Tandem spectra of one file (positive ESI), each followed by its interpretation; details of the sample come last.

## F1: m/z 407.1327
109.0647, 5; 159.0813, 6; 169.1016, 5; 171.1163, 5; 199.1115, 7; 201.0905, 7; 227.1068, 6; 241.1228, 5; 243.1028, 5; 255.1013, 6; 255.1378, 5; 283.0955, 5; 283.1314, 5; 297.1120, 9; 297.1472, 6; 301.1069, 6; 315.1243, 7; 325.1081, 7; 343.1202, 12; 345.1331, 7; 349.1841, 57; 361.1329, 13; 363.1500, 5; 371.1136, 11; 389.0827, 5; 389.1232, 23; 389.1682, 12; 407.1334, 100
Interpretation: Precursor loses H2O to 389.1232. Small ions: 169.1016 C13H13+, 109.0647 C7H9O+. Elutes at 220 s.

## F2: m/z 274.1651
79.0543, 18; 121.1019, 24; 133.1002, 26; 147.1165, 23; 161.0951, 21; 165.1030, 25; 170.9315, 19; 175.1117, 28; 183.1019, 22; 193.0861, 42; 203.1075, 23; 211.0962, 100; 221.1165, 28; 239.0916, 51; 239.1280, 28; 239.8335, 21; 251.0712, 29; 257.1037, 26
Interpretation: Ion formula probably C13H24NO5+. (p = 0.65). Elutes at 221 s.
Peaks: 239.1280: C13H19O4+ (loss of H2O + NH3); 221.1165: C13H17O3+ (loss of 2 H2O + NH3); 211.0962: C11H15O4+ (loss of C2H9NO); 203.1075: C13H15O2+ (loss of H9NO3); 193.0861: C11H13O3+ (loss of C2H11NO2); 183.1019: C10H15O3+ (loss of C3H9NO2); 175.1117: C12H15O+ (loss of CH9NO4); 147.1165: C11H15+ (loss of C2H9NO5); 121.1019: C9H13+ (loss of C4H11NO5); 79.0543: C6H7+ (loss of C7H17NO5)

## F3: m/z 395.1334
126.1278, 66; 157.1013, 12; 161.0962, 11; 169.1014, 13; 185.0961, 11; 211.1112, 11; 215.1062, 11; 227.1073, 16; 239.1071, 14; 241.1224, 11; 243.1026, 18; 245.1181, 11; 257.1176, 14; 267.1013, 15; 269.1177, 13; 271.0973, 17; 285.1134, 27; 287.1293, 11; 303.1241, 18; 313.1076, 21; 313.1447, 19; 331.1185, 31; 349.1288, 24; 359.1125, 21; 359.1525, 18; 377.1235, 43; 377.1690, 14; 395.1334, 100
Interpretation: C19H23O9+; most likely C19H22O9 as [M+H]+. No structure assigned. (p = 0.90). Elutes at 225 s.
Peaks: 395.1334: precursor; 377.1235: C19H21O8+ (loss of H2O); 359.1125: C19H19O7+ (loss of 2 H2O); 349.1288: C18H21O7+ (loss of CH2O2); 331.1185: C18H19O6+ (loss of CH2O2 + H2O); 313.1076: C18H17O5+ (loss of CH6O4); 285.1134: C17H17O4+ (loss of C2H6O5); 271.0973: C16H15O4+ (loss of C3H8O5); 269.1177: C17H17O3+ (loss of C2H6O6); 267.1013: C17H15O3+ (loss of C2H8O6); 257.1176: C16H17O3+ (loss of C3H6O6); 245.1181: C15H17O3+ (loss of C4H6O6); 243.1026: C15H15O3+ (loss of C4H8O6); 241.1224: C16H17O2+ (loss of C3H6O7); 239.1071: C16H15O2+ (loss of C3H8O7); 227.1073: C15H15O2+ (loss of C4H8O7); 215.1062: C14H15O2+ (loss of C5H8O7); 211.1112: C15H15O+ (loss of C4H8O8); 185.0961: C13H13O+; 169.1014: C13H13+; 161.0962: C11H13O+; 157.1013: C12H13+

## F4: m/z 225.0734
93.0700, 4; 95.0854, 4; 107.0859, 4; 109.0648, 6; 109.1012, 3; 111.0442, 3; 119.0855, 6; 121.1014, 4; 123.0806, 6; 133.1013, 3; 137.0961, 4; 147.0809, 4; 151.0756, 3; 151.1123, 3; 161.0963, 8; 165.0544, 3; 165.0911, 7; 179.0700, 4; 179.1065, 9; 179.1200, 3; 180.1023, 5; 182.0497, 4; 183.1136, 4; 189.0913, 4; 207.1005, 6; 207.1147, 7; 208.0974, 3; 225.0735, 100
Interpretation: Ion formula probably C9H14NaO5+. This ion alone may not settle the call. Elutes at 225 s.

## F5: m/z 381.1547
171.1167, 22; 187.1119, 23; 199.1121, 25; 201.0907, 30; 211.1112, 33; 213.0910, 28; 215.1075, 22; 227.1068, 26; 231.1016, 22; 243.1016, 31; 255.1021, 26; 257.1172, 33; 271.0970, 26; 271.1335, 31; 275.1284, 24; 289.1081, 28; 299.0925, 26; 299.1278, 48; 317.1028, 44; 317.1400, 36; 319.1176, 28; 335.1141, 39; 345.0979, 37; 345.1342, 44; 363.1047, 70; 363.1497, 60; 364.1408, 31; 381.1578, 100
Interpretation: Precursor loses 2 H2O to 345.1342, C2H6O to 335.1141, CH2O2 + H2O to 317.1400, C6H12O6 to 201.0907. Small ions: 171.1167 C13H15+. Elutes at 225 s.

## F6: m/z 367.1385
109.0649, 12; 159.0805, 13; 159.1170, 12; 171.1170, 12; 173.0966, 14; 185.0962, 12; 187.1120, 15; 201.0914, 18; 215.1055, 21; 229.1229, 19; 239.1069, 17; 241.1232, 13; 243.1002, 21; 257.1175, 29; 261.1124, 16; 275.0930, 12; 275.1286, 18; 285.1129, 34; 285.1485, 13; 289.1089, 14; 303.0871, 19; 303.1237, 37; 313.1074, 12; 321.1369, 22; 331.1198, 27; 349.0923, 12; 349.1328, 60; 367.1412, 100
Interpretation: C18H23O8+; most likely C18H22O8 as [M+H]+. No structure assigned. (p = 0.94). Elutes at 226 s.
Peaks: 367.1412: precursor; 313.1074: C18H17O5+ (loss of 3 H2O); 303.1237: C17H19O5+ (loss of CH2O2 + H2O); 303.0871: C16H15O6+ (loss of C2H8O2); 285.1129: C17H17O4+ (loss of CH6O4); 275.1286: C16H19O4+ (loss of C2H4O4); 261.1124: C15H17O4+ (loss of C3H6O4); 257.1175: C16H17O3+ (loss of C2H6O5); 241.1232: C16H17O2+ (loss of C2H6O6); 239.1069: C16H15O2+ (loss of C2H8O6); 229.1229: C15H17O2+ (loss of C3H6O6); 201.0914: C13H13O2+ (loss of C5H10O6); 187.1120: C13H15O+ (loss of C5H8O7); 185.0962: C13H13O+ (loss of C5H10O7); 173.0966: C12H13O+ (loss of C6H10O7); 171.1170: C13H15+ (loss of C5H8O8); 159.1170: C12H15+; 159.0805: C11H11O+; 109.0649: C7H9O+

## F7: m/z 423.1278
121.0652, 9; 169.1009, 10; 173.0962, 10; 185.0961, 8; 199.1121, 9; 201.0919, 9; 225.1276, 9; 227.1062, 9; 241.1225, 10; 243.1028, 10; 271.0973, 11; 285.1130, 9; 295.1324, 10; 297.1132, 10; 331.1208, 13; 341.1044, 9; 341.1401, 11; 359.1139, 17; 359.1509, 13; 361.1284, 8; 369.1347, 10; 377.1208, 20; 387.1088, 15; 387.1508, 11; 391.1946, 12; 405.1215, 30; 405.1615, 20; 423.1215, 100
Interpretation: Precursor loses HCl to 387.1508. Small ions: 169.1009 C13H13+, 121.0652 C8H9O+. Elutes at 227 s.

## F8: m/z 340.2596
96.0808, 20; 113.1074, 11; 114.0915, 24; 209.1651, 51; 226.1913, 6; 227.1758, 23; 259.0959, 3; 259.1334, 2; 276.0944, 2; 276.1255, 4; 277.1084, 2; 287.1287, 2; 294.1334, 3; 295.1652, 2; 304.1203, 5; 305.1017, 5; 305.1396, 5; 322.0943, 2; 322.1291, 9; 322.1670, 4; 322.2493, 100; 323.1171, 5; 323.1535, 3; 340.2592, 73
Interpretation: Tentatively O=C1CCCCCNC(=O)CCCCCNC(=O)CCCCCN1 (C18H33N3O3, [M+H]+). Likely class: Lactams. (p = 0.68). Elutes at 227 s.
Ranked candidates: O=C1CCCCCNC(=O)CCCCCNC(=O)CCCCCN1 as [M+H]+ 68%; 6-[6-(6-aminohexanoylamino)hexanoylamino]hexanoic acid, NCCCCCC(=O)NCCCCCC(=O)NCCCCCC(=O)O as [M+H-H2O]+ 3%; other 29%
Peaks: 340.2592: precursor; 322.2493: C18H32N3O2+ (loss of H2O); 227.1758: C12H23N2O2+ (loss of C6H11NO); 226.1913: C12H24N3O+ (loss of C6H10O2); 209.1651: C12H21N2O+ (loss of C6H13NO2); 114.0915: C6H12NO+; 113.1074: C6H13N2+; 96.0808: C6H10N+

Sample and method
Source given for the study: environmental samples
Acquired on: Q Exactive
Study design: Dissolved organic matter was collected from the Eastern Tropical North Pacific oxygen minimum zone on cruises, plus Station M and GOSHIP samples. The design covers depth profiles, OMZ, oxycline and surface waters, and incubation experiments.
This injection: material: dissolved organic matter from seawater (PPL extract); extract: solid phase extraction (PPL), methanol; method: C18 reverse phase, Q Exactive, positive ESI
Study: Lab ETNP 2017 and 2018
Keywords: DOM, marine metabolomes
Repository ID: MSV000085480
